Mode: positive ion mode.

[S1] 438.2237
96.0488:4 110.0797:3 120.0854:8 132.0687:100[C8H8N2+•] 133.0537:6 142.0535:14[C9H6N2+•] 147.0473:10 159.0772:6[C6H11N2O3+] 178.0551:4 199.1443:6[C10H19N2O2+] 199.1832:7 204.0976:5[C7H14N3O4+] 213.1254:35[C10H17N2O3+] 214.1299:3 227.1360:12 234.1165:4 245.1496:46[C11H21N2O4+ loss of C10H11NO3] 273.1415:3 276.1370:3 292.1970:3 338.2016:3 371.0920:3
Identity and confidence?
Ion C21H32N3O7+, likely [M+H]+ of C21H31N3O7; structure open. Estimated probability 0.89. RT 3.1 min.

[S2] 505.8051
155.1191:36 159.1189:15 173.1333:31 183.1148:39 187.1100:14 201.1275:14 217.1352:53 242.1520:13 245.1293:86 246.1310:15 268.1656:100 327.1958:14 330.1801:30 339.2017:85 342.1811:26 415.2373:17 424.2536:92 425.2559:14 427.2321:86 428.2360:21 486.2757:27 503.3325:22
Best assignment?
Low-mass fragments fit 173.1333 C13H17+, 159.1189 C12H15+. RT 4.3 min.

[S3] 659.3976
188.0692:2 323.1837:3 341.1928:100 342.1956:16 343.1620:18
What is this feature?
Formula candidates: C32H60NaO12+ 0.09. RT 3.7 min.

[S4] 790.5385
184.0749:82[C5H15NO4P+] 184.1702:9[C11H22NO+] 212.1657:27[C12H22NO2+] 256.2028:11 268.2276:11[C16H30NO2+] 269.1858:36 270.2161:12 286.2352:12 299.1696:11 340.2595:24 368.2532:85 369.2558:19 453.3062:100[C25H44NO4P+•] 454.3116:25 455.2610:14 469.2775:9 554.3644:28[C30H53NO6P+] 567.3506:11[C31H52O7P+] 568.3764:15[C31H55NO6P+] 605.5490:11 666.4206:11[C36H61NO8P+ loss of C9H16] 751.4741:17
Annotation?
Best ion formula, uncertain: C45H77NO8P+. Estimated probability 0.74. RT 8.1 min.

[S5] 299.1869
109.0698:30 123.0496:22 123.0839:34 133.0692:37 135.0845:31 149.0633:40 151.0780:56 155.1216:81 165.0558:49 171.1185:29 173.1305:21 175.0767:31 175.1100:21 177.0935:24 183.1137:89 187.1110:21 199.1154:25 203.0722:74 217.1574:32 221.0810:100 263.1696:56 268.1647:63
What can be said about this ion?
Best ion formula, uncertain: C16H27O5+. A better scan would help confirm this. Some main peaks are unassigned, so the spectrum may be mixed. RT 3.2 min.

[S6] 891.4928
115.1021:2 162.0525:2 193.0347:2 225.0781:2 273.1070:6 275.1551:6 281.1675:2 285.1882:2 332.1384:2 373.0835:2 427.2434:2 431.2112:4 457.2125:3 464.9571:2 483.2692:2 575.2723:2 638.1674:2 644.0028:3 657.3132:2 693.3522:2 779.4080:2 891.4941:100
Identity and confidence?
Unknown. RT 4.2 min.

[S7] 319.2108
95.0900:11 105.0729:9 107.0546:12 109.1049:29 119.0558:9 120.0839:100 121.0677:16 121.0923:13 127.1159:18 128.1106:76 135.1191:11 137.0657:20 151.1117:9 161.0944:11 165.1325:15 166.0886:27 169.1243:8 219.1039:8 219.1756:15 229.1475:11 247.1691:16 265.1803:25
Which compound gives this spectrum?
Best ion formula, uncertain: C16H31O6+. This ion alone may not settle the call. Some main peaks are unassigned, so the spectrum may be mixed. RT 3.8 min.

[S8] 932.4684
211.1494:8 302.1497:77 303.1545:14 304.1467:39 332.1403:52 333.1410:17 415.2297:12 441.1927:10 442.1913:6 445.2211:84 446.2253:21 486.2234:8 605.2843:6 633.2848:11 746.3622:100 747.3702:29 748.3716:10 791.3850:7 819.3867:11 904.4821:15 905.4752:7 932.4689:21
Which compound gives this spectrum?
Neutral losses: CO to 904.4821. RT 4.6 min.

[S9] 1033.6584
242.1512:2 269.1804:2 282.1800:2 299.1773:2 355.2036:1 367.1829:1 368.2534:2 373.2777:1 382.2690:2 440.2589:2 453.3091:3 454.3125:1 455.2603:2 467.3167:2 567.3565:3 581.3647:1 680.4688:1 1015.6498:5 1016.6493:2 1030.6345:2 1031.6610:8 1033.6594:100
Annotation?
Neutral losses: H2O to 1015.6498. RT 5.6 min.

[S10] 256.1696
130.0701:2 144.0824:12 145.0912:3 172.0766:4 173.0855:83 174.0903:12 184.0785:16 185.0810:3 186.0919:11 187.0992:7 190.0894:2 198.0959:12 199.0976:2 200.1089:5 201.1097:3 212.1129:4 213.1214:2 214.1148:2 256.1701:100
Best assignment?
Formula candidates: C17H22NO+ 0.92. If right, neutral C17H21NO, [M+H]+. Assuming C17H22NO+: main product ions: 200.1089 C13H14NO+, 186.0919 C12H12NO+, 172.0766 C11H10NO+, 144.0824 C10H10N+. RT 5.0 min.

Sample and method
Source: Trachymyrmex septentrionalis fungus garden with Trichoderma
MS platform: impact
Sample: treatment: Trichoderma sp. JKS1879; material: fungus garden; extract: dichloromethane-methanol 2:1
Dataset: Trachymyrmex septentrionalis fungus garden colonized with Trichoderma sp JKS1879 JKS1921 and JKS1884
